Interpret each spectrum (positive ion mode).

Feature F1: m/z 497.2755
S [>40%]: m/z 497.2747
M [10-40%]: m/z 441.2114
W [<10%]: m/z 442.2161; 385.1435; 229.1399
Best ion formula, uncertain: C26H34N8NaO+. A better scan would help confirm this. Confidence 0.78. Retention time: 5.7 min.
Peak assignments: 497.2747 = C26H34N8NaO+ precursor; 441.2114 = C22H26N8NaO+ loss of C4H8

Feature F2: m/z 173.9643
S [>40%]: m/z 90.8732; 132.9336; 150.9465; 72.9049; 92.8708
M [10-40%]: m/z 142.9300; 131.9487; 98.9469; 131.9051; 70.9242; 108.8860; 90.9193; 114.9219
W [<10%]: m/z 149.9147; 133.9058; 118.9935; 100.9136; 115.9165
Reads as inorganic or metal-containing ion. Confidence 0.80. Retention time: 9.5 min.

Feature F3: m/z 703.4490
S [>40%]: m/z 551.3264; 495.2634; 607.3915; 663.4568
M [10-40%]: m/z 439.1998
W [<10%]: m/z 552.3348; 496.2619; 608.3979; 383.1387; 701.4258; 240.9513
Best ion formula, uncertain: C42H65NaO5P+. Confidence 0.87. Retention time: 8.5 min.
Peak assignments: 607.3915 = C38H56O4P+ loss of C4H9NaO; 551.3264 = C32H49NaO4P+; 495.2634 = C28H41NaO4P+; 439.1998 = C24H33NaO4P+; 383.1387 = C20H25NaO4P+

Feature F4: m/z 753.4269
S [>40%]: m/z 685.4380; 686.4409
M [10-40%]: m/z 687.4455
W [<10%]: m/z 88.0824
Candidate ion formulas, none certain: C40H67O9P2+ 0.17. Retention time: 8.3 min.

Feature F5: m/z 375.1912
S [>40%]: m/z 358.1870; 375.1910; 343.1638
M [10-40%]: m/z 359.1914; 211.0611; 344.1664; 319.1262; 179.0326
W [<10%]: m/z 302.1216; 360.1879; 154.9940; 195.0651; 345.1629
Best ion formula, uncertain: C20H27N2O5+. Another ion of the same compound would help confirm this. Retention time: 4.6 min.

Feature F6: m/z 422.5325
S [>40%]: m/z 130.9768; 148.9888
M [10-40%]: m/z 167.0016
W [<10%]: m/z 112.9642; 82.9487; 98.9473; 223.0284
Reads as inorganic or metal-containing ion. Confidence 0.80. Retention time: 4.5 min.

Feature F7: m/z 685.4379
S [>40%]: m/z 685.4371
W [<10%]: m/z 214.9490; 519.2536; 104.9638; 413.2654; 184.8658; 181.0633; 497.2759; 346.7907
Best ion formula, uncertain: C42H63NaO4P+. A better scan would help confirm this. Retention time: 6.7 min.

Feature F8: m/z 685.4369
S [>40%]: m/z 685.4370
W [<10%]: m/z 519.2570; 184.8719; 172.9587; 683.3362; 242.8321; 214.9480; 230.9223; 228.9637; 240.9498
The ion is C42H63NaO4P+. Another ion of the same compound would help confirm this. Retention time: 7.1 min.

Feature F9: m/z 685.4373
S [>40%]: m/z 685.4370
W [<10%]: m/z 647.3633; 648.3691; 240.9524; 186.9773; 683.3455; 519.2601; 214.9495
The ion is C42H63NaO4P+. Another ion of the same compound would help confirm this. Retention time: 7.8 min.

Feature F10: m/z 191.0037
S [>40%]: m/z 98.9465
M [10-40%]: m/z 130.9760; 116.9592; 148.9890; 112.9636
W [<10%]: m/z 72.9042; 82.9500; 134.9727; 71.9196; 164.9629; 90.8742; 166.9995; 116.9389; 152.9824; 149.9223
Reads as inorganic or metal-containing ion. Confidence 0.80. Retention time: 9.6 min.

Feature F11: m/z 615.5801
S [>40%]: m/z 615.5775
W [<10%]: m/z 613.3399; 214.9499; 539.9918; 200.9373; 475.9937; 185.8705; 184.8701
Reads as inorganic or metal-containing ion. A better scan would help confirm this. Confidence 0.77. Retention time: 6.5 min.

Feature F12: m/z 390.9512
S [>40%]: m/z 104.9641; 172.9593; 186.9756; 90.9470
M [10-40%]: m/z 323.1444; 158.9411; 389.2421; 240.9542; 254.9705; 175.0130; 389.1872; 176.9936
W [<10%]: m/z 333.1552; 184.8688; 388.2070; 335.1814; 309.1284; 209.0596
Reads as inorganic or metal-containing ion. Confidence 0.80. Retention time: 9.0 min.

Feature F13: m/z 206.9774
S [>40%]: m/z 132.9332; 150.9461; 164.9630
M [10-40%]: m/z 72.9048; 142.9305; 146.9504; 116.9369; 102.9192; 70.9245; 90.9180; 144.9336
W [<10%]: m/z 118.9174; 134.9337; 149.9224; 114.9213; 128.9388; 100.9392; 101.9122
Reads as inorganic or metal-containing ion. Confidence 0.80. Retention time: 9.6 min.

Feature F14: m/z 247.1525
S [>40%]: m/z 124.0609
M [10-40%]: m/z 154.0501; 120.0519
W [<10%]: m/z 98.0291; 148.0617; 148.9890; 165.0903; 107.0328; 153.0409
No confident match or formula. Retention time: 5.4 min.

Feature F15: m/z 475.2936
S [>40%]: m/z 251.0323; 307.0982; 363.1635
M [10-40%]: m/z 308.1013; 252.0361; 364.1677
Best ion formula, uncertain: C26H35N8O+. Another ion of the same compound would help confirm this. Some main peaks are unassigned, so the spectrum may be mixed. Retention time: 5.7 min.

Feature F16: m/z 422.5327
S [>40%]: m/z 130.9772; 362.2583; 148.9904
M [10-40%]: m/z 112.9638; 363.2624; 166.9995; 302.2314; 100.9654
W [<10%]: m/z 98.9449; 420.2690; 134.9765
Reads as inorganic or metal-containing ion. A better scan would help confirm this. Confidence 0.78. Retention time: 5.3 min.

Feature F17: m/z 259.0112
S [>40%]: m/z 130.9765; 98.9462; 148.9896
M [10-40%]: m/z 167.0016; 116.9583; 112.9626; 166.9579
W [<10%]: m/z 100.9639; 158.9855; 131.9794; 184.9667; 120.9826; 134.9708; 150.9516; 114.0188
Reads as inorganic or metal-containing ion. A better scan would help confirm this. Confidence 0.77. Retention time: 4.1 min.

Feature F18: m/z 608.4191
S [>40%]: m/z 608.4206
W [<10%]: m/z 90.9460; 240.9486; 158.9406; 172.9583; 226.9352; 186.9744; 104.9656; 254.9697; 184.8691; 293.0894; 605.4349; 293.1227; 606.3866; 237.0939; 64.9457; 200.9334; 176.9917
Best ion formula, uncertain: C31H64NO6P2+. A better scan would help confirm this. Retention time: 7.9 min.

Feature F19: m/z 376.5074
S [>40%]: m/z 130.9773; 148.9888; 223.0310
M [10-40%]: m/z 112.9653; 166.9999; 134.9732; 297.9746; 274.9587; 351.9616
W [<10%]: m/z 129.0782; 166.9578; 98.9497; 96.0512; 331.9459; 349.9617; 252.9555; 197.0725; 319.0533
Reads as inorganic or metal-containing ion. Confidence 0.80. Retention time: 3.7 min.

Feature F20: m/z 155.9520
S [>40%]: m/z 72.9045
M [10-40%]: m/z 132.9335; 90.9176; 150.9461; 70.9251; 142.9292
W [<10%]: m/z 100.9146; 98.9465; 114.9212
Reads as inorganic or metal-containing ion. Confidence 0.80. Retention time: 9.5 min.

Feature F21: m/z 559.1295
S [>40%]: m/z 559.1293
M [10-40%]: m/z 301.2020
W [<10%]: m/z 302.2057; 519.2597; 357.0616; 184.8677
Best ion formula, uncertain: C26H25ClN6NaO3S+. A better scan would help confirm this. Retention time: 6.2 min.

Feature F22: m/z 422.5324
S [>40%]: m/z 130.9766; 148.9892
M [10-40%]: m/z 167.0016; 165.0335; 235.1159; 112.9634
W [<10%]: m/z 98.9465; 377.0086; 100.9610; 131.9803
Reads as inorganic or metal-containing ion. Confidence 0.80. Retention time: 3.9 min.

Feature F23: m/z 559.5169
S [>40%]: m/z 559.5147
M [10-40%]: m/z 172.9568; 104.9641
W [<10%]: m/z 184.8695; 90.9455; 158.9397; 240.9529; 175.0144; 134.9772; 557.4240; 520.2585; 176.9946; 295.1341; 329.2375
Reads as inorganic or metal-containing ion. Confidence 0.80. Retention time: 7.7 min.

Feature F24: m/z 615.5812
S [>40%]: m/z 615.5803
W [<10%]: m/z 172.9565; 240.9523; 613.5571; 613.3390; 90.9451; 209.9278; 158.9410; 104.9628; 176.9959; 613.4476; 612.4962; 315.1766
Reads as inorganic or metal-containing ion. Confidence 0.65. Retention time: 8.9 min.

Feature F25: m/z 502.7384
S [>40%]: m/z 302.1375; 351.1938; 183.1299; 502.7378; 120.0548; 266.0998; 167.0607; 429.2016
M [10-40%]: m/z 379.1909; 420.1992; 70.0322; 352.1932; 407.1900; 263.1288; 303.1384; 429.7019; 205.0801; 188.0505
No annotation. Retention time: 3.5 min.

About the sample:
Source given for the study: Skin microbe isolates
Acquired on: impact HD
Preparation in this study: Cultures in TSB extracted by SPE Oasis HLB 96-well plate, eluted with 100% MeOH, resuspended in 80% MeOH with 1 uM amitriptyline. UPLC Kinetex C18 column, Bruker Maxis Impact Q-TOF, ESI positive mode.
Sample: setting: human skin isolate; extract: SPE HLB, 100% MeOH elution; medium: TSB; material: culture extract of skin isolate
Data set: Human Skin Microbiome Isolates
